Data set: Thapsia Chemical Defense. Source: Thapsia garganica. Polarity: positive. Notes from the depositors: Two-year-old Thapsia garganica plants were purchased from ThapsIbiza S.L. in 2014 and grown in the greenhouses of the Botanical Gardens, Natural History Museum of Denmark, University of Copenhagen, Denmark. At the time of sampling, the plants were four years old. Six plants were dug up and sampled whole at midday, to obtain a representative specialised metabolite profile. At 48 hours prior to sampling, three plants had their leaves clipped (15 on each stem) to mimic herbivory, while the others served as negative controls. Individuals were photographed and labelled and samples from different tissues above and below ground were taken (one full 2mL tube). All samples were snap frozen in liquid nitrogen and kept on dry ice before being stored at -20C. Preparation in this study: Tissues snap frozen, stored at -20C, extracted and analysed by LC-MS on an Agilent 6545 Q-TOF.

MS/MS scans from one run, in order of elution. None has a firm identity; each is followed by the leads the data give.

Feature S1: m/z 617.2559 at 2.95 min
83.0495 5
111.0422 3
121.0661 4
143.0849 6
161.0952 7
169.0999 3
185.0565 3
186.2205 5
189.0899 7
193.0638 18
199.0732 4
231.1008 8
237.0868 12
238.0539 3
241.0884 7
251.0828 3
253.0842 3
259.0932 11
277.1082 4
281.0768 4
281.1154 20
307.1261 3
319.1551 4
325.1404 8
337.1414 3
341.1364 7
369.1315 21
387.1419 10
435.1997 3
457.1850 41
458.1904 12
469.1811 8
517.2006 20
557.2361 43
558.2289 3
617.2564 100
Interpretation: Precursor loses C2H4O2 to 557.2361. Tentatively CC=C(C)C(=O)OC1C(C)=C2C(C1OC(=O)CCC)C(C)(OC(C)=O)CC(OC(=O)CCC)C1(O)C2OC(=O)C1(C)O (C30H42O12, [M+Na]+).
Chance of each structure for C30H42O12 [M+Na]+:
- CC=C(C)C(=O)OC1C(C)=C2C(C1OC(=O)CCC)C(C)(OC(C)=O)CC(OC(=O)CCC)C1(O)C2OC(=O)C1(C)O, p=0.69
- none of these, p=0.31

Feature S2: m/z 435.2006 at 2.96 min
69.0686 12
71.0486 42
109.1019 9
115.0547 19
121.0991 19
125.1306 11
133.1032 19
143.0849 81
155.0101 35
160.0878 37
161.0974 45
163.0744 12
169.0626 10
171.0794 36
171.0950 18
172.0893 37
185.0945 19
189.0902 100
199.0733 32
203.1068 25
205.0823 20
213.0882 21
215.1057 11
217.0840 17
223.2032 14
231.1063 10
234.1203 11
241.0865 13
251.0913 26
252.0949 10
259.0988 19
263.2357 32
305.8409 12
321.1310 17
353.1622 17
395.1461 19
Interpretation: Tentative composition C23H31O8+.

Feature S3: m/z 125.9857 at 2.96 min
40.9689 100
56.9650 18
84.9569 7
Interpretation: Reads as inorganic or metal-containing ion.

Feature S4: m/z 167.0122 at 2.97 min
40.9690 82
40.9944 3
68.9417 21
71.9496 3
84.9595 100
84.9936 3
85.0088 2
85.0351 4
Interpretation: Reads as inorganic or metal-containing ion.

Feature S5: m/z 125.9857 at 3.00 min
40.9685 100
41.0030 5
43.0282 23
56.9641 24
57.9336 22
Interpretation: Reads as inorganic or metal-containing ion.

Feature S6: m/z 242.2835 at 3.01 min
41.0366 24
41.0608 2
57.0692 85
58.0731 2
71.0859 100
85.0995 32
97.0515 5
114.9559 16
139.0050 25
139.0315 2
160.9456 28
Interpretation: Ion formula C16H36N+; adduct and structure open. Class: Organonitrogen compounds. A better scan would help confirm this.

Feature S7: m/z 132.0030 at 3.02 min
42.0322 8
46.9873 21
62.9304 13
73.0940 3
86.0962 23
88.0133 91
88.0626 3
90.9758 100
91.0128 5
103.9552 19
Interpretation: Likely salt cluster ion: C3H4NO2Na2+. A better scan would help confirm this.

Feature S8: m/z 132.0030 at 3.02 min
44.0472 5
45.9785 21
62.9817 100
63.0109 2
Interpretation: Reads as inorganic or metal-containing ion.

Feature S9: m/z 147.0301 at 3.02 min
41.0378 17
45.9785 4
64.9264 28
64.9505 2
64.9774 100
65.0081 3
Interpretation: Reads as inorganic or metal-containing ion.

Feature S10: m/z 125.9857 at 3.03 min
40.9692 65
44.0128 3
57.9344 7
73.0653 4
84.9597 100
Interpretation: Reads as inorganic or metal-containing ion. A better scan would help confirm this.

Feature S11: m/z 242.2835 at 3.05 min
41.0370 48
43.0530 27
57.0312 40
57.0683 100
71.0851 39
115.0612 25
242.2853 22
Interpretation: Ion formula C16H36N+; adduct and structure open. A better scan would help confirm this. Some main peaks are unassigned, so the spectrum may be mixed.

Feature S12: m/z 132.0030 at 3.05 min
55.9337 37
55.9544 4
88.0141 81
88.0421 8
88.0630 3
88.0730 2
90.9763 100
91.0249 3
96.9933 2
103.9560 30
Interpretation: Likely salt cluster ion: C3H4NO2Na2+. A better scan would help confirm this.

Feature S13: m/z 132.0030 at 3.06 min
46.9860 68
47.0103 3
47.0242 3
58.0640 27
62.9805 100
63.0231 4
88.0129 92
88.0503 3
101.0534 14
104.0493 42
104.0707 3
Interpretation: Reads as inorganic or metal-containing ion.

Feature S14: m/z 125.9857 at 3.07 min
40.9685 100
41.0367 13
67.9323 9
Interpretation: Reads as inorganic or metal-containing ion. A better scan would help confirm this.

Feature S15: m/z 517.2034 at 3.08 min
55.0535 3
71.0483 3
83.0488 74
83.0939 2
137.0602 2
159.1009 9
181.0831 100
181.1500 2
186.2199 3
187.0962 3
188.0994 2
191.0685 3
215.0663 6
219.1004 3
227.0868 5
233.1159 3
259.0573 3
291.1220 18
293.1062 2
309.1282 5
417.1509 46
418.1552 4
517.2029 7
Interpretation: Ion C25H34NaO10+, likely [M+Na]+ of C25H34O10; structure open.
Chance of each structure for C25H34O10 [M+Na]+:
- CC=C(C)C(=O)OC(c1cc(OC)c2c(c1)OCO2)C(C)OC(=O)C(C)(O)C(C)OC(=O)CCC, p=0.48
- CC=C(C)C(=O)OC(c1cc(OC)c2c(c1)OCO2)C(C)OC(=O)C(O)C(C)OC(=O)CC(C)C, p=0.09
- COc1cc(C(OC(=O)C=C(C)C)C(C)OC(=O)C(O)C(C)OC(=O)CC(C)C)cc2c1OCO2, p=0.03
- none of these, p=0.40
